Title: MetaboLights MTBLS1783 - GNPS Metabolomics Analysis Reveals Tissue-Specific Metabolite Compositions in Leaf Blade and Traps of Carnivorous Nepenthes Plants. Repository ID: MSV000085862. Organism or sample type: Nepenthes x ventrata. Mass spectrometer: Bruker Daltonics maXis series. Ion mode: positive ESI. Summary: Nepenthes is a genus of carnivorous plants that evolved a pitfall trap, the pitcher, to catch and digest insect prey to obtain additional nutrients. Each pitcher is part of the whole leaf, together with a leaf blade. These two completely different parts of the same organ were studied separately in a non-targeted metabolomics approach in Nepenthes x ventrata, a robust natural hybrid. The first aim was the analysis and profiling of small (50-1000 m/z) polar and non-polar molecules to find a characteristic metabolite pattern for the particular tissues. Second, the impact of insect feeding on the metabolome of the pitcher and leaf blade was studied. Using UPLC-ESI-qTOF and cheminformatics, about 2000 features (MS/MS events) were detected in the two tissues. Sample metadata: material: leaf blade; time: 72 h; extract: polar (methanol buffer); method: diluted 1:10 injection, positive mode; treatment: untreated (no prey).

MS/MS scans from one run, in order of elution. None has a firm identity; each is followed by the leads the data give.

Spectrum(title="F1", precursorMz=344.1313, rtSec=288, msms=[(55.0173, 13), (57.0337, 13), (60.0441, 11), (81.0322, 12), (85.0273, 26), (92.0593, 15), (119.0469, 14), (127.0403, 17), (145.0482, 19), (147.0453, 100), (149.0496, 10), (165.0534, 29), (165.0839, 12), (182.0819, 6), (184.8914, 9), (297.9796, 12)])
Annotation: Likely formula C15H18O8 ([M+NH4]+, ion C15H22NO8+).

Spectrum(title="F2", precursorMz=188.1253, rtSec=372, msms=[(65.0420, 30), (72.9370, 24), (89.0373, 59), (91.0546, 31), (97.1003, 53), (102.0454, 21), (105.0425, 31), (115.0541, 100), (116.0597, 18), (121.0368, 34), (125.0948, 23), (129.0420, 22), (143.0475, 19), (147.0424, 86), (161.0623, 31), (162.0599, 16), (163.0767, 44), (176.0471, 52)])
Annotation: Small ions: 97.1003 C7H13+. No formula scored well. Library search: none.

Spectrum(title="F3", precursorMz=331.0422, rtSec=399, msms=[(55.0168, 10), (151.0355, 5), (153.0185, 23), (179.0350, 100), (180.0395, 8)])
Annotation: Ion formula probably C16H11O8+. A better scan would help confirm this.

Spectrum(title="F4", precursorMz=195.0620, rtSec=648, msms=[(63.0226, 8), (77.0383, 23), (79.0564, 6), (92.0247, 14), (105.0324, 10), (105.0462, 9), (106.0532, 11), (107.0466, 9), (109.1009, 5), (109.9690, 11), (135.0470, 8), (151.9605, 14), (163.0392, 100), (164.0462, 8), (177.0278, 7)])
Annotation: Ion formula probably C8H12NaO4+. Much of the strong signal is not assigned to this ion.

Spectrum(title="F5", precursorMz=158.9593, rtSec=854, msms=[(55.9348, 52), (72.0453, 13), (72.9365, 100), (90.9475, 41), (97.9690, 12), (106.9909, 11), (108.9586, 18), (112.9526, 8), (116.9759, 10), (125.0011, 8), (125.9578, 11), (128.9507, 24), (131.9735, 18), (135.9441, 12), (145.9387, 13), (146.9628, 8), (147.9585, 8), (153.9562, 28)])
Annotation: Likely inorganic or metal-containing ion.

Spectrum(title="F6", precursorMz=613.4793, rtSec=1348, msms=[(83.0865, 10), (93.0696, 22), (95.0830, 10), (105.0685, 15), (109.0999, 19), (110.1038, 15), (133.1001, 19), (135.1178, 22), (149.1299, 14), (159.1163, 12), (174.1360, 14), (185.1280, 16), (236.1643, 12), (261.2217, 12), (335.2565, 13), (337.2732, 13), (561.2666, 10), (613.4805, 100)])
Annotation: Ion formula probably C39H65O5+.

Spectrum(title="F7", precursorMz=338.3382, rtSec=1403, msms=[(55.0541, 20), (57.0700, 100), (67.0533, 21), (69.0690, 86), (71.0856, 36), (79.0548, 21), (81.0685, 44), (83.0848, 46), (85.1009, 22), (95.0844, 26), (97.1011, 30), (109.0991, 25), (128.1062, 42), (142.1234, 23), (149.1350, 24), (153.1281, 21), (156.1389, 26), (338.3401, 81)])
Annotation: Ion formula probably C22H44NO+.
Peak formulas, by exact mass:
- m/z 55.0541 C4H7+
- m/z 57.0700 C4H9+
- m/z 67.0533 C5H7+
- m/z 69.0690 C5H9+
- m/z 71.0856 C5H11+
- m/z 79.0548 C6H7+
- m/z 81.0685 C6H9+
- m/z 83.0848 C6H11+
- m/z 85.1009 C6H13+
- m/z 95.0844 C7H11+
- m/z 97.1011 C7H13+
- m/z 128.1062 C7H14NO+
- m/z 142.1234 C8H16NO+
- m/z 153.1281 C10H17O+
- m/z 156.1389 C9H18NO+
- m/z 338.3401 precursor

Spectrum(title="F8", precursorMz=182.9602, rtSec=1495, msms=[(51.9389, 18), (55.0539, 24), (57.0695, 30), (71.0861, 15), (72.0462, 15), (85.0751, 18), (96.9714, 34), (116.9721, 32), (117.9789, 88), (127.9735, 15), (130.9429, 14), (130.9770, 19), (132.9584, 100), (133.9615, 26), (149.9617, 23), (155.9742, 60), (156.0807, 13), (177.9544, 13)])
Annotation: No formula scored well. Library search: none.

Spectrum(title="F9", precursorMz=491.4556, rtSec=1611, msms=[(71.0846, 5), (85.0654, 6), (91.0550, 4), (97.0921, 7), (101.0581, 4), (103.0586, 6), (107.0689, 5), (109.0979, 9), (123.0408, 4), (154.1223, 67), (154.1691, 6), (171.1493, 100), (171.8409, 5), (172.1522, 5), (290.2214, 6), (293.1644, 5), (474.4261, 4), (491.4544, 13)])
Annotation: Ranked ion formulas (unconfirmed): C31H59N2O2+ (60% of fragment height). Top candidate: [M+H]+ of C31H58N2O2. Assuming C31H59N2O2+: fragment formulas: 474.4261 C31H56NO2+, 171.1493 C9H19N2O+, 154.1223 C9H16NO+, 91.0550 C7H7+, 85.0654 C5H9O+, 71.0846 C5H11+. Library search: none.

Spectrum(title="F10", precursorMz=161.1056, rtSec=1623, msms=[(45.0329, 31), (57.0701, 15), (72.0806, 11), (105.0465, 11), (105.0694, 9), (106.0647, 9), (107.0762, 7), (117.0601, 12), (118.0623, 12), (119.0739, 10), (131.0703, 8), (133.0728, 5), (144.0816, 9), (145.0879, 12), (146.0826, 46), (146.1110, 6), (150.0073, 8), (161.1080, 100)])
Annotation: Ion formula probably C10H13N2+. A better scan would help confirm this.
Peak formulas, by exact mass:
- m/z 57.0701 C4H9+
- m/z 72.0806 C4H10N+ (C6H3N lost)
- m/z 105.0694 C8H9+ (C2H4N2 lost)
- m/z 106.0647 C7H8N+ (C3H5N lost)
- m/z 119.0739 C8H9N+•
- m/z 144.0816 C10H10N+ (NH3 lost)
- m/z 145.0879 C10H11N+•
- m/z 146.0826 C9H10N2+•
- m/z 161.1080 precursor
Ranked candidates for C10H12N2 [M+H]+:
- 0.08 2,5,6-Trimethylbenzimidazole, Cc1nc2cc(C)c(C)cc2[nH]1
- 0.05 7-ethenyl-1,2,3,4-tetrahydro-1,6-naphthyridine, C=Cc1cc2c(cn1)CCCN2
- 0.05 2-methyl-1-phenyl-3H-pyrazole, CN1CC=CN1c1ccccc1
- 0.03 6-ethenyl-1,2,3,4-tetrahydro-1,7-naphthyridine, C=Cc1cc2c(cn1)NCCC2
- 0.79 not listed
